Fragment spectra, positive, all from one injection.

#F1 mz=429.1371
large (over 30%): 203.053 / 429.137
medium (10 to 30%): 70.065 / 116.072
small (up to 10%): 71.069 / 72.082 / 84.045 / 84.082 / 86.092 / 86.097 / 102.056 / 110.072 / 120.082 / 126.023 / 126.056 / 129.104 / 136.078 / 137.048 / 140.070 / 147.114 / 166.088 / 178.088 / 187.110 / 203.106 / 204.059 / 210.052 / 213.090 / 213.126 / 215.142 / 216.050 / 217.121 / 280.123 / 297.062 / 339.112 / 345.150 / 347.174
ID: Fragments with one fitting formula: 102.056 C4H8NO2+, 86.097 C5H12N+, 84.082 C5H10N+, 84.045 C4H6NO+, 72.082 C4H10N+, 70.065 C4H8N+. No confident formula. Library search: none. RT 0.6 min.

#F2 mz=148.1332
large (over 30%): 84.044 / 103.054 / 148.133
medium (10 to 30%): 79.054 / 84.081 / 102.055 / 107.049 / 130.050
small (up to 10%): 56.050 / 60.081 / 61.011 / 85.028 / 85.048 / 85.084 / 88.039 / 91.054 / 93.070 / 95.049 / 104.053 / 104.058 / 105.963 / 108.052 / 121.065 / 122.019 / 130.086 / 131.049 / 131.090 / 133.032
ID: Tentative composition C7H18NO2+. This spectrum alone may not be enough to confirm it. Much of the strong signal is not assigned to this ion. RT 0.6 min.

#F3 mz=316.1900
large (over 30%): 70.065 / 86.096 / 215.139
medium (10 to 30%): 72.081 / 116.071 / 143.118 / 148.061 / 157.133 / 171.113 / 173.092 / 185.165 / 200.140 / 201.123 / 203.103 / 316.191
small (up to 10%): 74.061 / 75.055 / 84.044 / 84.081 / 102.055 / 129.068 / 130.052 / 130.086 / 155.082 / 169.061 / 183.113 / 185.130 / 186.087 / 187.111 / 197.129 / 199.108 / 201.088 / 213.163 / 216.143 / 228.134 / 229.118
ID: Fragments with one fitting formula: 130.086 C6H12NO2+, 116.071 C5H10NO2+, 102.055 C4H8NO2+, 86.096 C5H12N+, 84.081 C5H10N+, 84.044 C4H6NO+, 75.055 C2H7N2O+, 74.061 C3H8NO+, 72.081 C4H10N+, 70.065 C4H8N+. No confident formula. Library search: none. RT 0.6 min.

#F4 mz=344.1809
large (over 30%): 70.065 [C4H8N+] / 72.081 [C4H10N+] / 86.096 [C5H12N+] / 116.072 / 185.165 [C10H21N2O+]
medium (10 to 30%): 84.045 [C4H6NO+] / 102.055 [C4H8NO2+] / 118.088 / 181.097 [C9H13N2O2+] / 201.127 [C14H17O+] / 209.095 [C13H11N3+•] / 213.163 / 215.142 [C13H17N3+•] / 229.122 [C13H15N3O+•]
small (up to 10%): 55.055 [C4H7+] / 71.069 / 73.085 / 74.061 [C3H8NO+] / 84.081 [C5H10N+] / 110.072 / 112.050 [C4H6N3O+] / 129.102 [C6H13N2O+] / 130.088 / 133.062 / 147.115 / 151.052 / 156.079 / 182.103 / 183.116 / 183.151 / 190.064 / 199.111 [C14H15O+] / 199.992 / 227.106 / 231.101 [C14H15O3+] / 326.174
ID: [M+H]+ of C15H25N3O6; a weak lead is Leu-Asp-Pro, CC(C)CC(N)C(=O)NC(CC(=O)O)C(=O)N1CCCC1C(=O)O or something close to it. Confidence 0.51. RT 0.7 min.
Structure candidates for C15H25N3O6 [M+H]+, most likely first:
- Leu-Asp-Pro, CC(C)CC(N)C(=O)NC(CC(=O)O)C(=O)N1CCCC1C(=O)O 17%
- Ile-Asp-Pro, CCC(C)C(N)C(=O)NC(CC(=O)O)C(=O)N1CCCC1C(=O)O 8%
- something else 75%

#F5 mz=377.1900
large (over 30%): 86.097 [C5H12N+] / 116.071 [C5H10NO2+] / 216.123 [C10H18NO4+] / 293.149 [C15H21N2O4+ loss of CH8O4] / 341.170 [C16H25N2O6+ loss of 2 H2O]
medium (10 to 30%): 70.065 [C4H8N+] / 72.082 [C4H10N+] / 84.082 [C5H10N+] / 120.081 [C8H10N+] / 133.062 / 150.093 / 198.116 [C13H14N2+•] / 215.139 [C10H19N2O3+] / 294.157 [C15H22N2O4+•] / 342.173 / 359.181 [C16H27N2O7+ loss of H2O]
small (up to 10%): 74.061 / 88.040 / 102.056 [C4H8NO2+] / 104.053 / 110.072 / 114.092 / 118.087 / 120.067 / 159.079 / 166.055 / 180.103 / 199.122 / 217.127 / 219.152 / 242.105 / 245.116 / 295.163 / 323.165 / 342.141 / 360.191
ID: C16H29N2O8+; most likely C16H28N2O8 as [M+H]+. No structure assigned. Likely class: Carboxylic acids and derivatives. Confidence 0.88. RT 0.7 min.
Structure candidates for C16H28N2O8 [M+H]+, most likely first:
- CC(C)C(NCC(=O)C(O)C(O)C(O)CO)C(=O)N1CCCC1C(=O)O (in silico) 9%
- CC(C)C(NCC1(O)OC(CO)C(O)C1O)C(=O)N1CCCC1C(=O)O (in silico) 5%
- something else 86%

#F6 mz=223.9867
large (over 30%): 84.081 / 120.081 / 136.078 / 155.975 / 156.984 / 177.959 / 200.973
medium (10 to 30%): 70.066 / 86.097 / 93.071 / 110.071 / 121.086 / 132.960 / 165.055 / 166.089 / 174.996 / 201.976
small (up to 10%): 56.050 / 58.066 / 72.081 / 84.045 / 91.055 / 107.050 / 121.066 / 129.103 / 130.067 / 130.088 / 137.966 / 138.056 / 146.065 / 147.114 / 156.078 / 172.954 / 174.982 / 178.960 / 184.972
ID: Likely inorganic or metal-containing ion. A better scan would help confirm this. Confidence 0.73. RT 0.9 min.

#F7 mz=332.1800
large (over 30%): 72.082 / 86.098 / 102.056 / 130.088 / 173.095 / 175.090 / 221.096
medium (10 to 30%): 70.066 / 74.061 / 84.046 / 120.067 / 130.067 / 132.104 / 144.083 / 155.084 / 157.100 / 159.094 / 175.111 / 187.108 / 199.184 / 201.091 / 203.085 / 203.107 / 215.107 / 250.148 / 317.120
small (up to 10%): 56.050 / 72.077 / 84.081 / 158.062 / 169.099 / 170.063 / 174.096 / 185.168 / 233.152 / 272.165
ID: Tentative composition C14H26N3O6+. A better scan would help confirm this. RT 1.2 min.

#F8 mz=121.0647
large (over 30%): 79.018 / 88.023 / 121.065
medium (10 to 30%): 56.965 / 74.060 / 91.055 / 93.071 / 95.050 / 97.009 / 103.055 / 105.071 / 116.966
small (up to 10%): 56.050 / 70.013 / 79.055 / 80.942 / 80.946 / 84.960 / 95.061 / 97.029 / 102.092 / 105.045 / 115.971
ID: Ion formula C8H9O+; adduct and structure open. RT 1.3 min.

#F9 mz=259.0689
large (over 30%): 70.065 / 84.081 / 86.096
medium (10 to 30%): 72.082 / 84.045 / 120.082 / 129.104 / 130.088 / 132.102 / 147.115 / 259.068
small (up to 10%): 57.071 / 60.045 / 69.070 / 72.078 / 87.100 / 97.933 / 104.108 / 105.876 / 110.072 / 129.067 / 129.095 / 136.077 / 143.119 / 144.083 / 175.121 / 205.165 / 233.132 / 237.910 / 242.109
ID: Ion formula C11H12N2NaO4+; adduct and structure open. Another ion of the same compound would help confirm this. RT 1.3 min.

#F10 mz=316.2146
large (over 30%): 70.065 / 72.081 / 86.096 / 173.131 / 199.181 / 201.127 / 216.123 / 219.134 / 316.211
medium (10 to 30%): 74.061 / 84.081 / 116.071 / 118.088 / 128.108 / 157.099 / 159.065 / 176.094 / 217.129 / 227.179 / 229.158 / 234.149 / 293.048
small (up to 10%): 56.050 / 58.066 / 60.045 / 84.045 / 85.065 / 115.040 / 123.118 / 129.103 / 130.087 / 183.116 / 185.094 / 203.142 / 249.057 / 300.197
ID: Fragments with one fitting formula: 116.071 C5H10NO2+, 86.096 C5H12N+, 85.065 C5H9O+, 84.081 C5H10N+, 74.061 C3H8NO+, 72.081 C4H10N+, 70.065 C4H8N+, 60.045 C2H6NO+, 58.066 C3H8N+. No confident formula. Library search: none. RT 1.4 min.

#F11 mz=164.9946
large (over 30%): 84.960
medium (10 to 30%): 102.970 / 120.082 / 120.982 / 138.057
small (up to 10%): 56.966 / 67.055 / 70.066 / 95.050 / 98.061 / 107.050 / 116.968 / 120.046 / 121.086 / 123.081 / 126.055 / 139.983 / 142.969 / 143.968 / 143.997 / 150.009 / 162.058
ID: No confident formula. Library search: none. RT 1.4 min.

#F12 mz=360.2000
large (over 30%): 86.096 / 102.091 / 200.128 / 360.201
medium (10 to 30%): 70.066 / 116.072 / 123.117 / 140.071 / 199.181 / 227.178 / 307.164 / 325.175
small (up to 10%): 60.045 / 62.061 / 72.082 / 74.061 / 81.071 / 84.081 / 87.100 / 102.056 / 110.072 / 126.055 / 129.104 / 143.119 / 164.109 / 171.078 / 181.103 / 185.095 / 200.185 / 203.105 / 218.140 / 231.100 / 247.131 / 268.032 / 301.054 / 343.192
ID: Fragments with one fitting formula: 140.071 C7H10NO2+, 123.117 C9H15+, 86.096 C5H12N+, 84.081 C5H10N+, 81.071 C6H9+, 72.082 C4H10N+, 70.066 C4H8N+. Tentative formulas, best first: C17H30NO7+ 0.19. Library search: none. RT 1.4 min.

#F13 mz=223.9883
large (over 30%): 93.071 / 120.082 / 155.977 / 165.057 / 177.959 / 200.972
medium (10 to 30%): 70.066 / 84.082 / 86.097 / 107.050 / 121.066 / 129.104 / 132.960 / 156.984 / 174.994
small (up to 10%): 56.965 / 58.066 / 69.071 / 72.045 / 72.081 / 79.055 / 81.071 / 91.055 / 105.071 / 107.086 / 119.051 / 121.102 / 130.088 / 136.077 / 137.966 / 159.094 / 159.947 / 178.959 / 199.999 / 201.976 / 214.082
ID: Likely inorganic or metal-containing ion. A better scan would help confirm this. Confidence 0.78. RT 1.6 min.

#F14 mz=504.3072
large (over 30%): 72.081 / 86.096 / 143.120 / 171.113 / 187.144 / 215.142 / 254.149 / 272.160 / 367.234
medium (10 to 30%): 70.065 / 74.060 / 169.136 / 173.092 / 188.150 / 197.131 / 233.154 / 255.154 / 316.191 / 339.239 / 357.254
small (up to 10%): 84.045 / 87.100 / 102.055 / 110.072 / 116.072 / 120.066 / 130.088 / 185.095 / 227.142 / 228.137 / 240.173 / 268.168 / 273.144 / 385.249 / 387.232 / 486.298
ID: Fragments with one fitting formula: 173.092 C7H13N2O3+, 86.096 C5H12N+, 74.060 C3H8NO+, 72.081 C4H10N+, 70.065 C4H8N+. Tentative formulas, best first: C27H42N3O6+ 0.44. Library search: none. RT 1.6 min.

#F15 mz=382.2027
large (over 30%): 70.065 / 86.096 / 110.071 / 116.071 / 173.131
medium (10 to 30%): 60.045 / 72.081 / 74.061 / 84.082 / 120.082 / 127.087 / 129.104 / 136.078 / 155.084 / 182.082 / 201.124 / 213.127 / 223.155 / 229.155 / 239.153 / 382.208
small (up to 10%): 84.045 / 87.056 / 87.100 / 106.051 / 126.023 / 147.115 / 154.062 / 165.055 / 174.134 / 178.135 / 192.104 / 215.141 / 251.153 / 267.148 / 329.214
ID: Fragments with one fitting formula: 127.087 C6H11N2O+, 116.071 C5H10NO2+, 87.056 C3H7N2O+, 86.096 C5H12N+, 84.082 C5H10N+, 84.045 C4H6NO+, 74.061 C3H8NO+, 72.081 C4H10N+, 70.065 C4H8N+. No confident formula. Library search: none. RT 1.8 min.

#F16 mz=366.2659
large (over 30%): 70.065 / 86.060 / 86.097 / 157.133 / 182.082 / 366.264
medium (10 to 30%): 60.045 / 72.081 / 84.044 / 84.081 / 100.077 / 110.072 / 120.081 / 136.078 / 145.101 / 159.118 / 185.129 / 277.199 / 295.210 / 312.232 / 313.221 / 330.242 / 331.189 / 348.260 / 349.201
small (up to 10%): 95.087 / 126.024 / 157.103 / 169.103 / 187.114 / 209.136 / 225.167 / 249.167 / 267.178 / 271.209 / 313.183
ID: Fragments with one fitting formula: 145.101 C11H13+, 120.081 C8H10N+, 86.097 C5H12N+, 86.060 C4H8NO+, 84.081 C5H10N+, 84.044 C4H6NO+, 72.081 C4H10N+, 70.065 C4H8N+, 60.045 C2H6NO+. No confident formula. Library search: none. RT 2.0 min.

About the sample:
Sample origin: Mus musculus
Mass spectrometer: Q Exactive
Sample metadata: time: age 12.5 weeks; health: obstructive sleep apnea model; treatment: intermittent hypoxia and hypercapnia; genotype: Ldlr knockout; medium: high-fat diet; method: RPLC positive mode Q Exactive; material: feces
Title: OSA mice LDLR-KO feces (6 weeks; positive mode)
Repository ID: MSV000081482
